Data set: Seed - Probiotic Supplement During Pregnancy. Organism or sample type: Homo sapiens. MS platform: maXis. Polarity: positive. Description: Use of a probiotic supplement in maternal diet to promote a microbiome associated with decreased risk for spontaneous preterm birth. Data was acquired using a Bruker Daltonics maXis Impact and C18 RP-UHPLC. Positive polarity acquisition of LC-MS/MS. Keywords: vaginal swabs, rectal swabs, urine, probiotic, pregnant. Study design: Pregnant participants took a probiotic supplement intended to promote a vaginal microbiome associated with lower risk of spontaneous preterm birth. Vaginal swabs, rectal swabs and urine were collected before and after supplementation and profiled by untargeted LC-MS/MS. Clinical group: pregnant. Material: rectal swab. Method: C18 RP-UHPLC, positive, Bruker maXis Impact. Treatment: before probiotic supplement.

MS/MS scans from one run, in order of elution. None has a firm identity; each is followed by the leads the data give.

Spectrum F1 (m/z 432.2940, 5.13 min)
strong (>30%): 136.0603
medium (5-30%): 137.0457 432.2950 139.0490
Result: Ion formula probably C23H38N5O3+. This scan alone may not settle the call.
Peak assignments: 136.0603 C5H6N5+ | 137.0457 C5H5N4O+ | 432.2950 precursor

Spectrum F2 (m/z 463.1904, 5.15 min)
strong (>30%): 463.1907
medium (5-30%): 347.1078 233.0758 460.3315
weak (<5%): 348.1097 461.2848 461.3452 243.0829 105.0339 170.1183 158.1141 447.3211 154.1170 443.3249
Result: Likely formula C22H32O9 ([M+Na]+, ion C22H32NaO9+). This scan alone may not settle the call.
Peak assignments: 105.0339 C7H5O+ | 233.0758 C11H14NaO4+ | 347.1078 C16H20NaO7+ | 463.1907 precursor

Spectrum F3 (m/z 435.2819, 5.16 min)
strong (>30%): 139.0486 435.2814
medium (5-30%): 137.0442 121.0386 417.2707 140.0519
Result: Ion formula probably C24H39N2O5+. This scan alone may not settle the call.
Peak assignments: 121.0386 C6H5N2O+ | 137.0442 C4H9O5+ | 139.0486 C6H7N2O2+ | 417.2707 C24H37N2O4+ loss of H2O | 435.2814 precursor

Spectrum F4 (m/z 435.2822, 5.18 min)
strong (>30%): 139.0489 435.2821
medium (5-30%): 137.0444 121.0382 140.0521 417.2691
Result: Ion formula probably C24H39N2O5+. This scan alone may not settle the call.
Peak assignments: 121.0382 C6H5N2O+ | 137.0444 C4H9O5+ | 139.0489 C6H7N2O2+ | 435.2821 precursor

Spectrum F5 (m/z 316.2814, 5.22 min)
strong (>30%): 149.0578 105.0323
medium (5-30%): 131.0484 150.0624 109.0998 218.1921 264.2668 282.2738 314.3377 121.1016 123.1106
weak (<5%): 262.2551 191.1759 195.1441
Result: Ion formula probably C18H38NO3+. Some main peaks are unassigned, so the spectrum may be mixed.

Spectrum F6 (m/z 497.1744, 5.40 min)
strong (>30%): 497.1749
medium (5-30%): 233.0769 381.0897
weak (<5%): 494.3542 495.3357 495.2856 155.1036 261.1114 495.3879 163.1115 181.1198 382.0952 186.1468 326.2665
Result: Composition C25H30NaO9+; not identified further. This scan alone may not settle the call.

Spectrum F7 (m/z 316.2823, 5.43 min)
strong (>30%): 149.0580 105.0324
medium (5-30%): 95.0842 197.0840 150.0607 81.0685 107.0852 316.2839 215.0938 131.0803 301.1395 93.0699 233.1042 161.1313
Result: Ion formula probably C18H38NO3+. Some main peaks are unassigned, so the spectrum may be mixed.

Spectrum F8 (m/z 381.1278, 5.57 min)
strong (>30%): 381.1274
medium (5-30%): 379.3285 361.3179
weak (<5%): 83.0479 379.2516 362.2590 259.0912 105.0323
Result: Ion formula probably C20H22NaO6+. This scan alone may not settle the call.

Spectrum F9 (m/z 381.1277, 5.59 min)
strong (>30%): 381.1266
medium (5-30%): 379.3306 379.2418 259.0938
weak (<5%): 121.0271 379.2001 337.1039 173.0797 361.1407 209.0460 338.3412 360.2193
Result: Ion formula probably C20H22NaO6+. This scan alone may not settle the call.

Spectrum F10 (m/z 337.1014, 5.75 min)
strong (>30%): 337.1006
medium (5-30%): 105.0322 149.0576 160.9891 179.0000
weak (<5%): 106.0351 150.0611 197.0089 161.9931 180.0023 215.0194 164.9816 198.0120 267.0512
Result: Likely Diethylene glycol dibenzoate, O=C(OCCOCCOC(=O)c1ccccc1)c1ccccc1 (C18H18O5, [M+Na]+). Class: Benzene and substituted derivatives.
Peak assignments: 149.0576 C7H10NaO2+ | 337.1006 precursor
Possible structures for C18H18O5 [M+Na]+ (probability): Diethylene glycol dibenzoate, O=C(OCCOCCOC(=O)c1ccccc1)c1ccccc1 0.86 | none of these 0.14

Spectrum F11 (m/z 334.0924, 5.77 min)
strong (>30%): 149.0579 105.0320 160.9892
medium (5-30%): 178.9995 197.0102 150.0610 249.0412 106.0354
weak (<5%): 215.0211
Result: Formula: undetermined. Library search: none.

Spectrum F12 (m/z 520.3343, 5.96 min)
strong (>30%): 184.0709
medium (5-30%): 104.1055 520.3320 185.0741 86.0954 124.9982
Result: Tentatively the lipid LPC 18:2 (C26H50NO7P, [M+H]+).
Peak assignments: 86.0954 C5H12N+ | 104.1055 C5H14NO+ | 124.9982 C2H6O4P+

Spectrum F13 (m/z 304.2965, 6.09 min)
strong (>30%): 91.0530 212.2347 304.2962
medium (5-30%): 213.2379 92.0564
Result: [M]+ of C21H38N; probably Benzododecinium, CCCCCCCCCCCC[N+](C)(C)Cc1ccccc1 or a near isomer. Class: Benzene and substituted derivatives. This scan alone may not settle the call.
Peak assignments: 91.0530 C7H7+ | 212.2347 C14H30N+ loss of C7H8 | 304.2962 precursor
Possible structures for C21H38N [M]+ (probability): Benzododecinium, CCCCCCCCCCCC[N+](C)(C)Cc1ccccc1 0.78 | none of these 0.22

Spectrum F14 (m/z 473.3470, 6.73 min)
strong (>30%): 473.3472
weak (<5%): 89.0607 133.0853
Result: Likely formula C24H50O7 ([M+Na]+, ion C24H50NaO7+). Class: Organooxygen compounds. This ion alone may not settle the call.

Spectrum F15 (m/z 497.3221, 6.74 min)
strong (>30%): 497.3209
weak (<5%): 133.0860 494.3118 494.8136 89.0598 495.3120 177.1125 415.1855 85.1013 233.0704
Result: Low-mass fragments fit 89.0598 C4H9O2+, 85.1013 C6H13+. Often a marker: 89.0598 (polyethylene glycol unit); isomers are possible. Formula: undetermined. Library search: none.
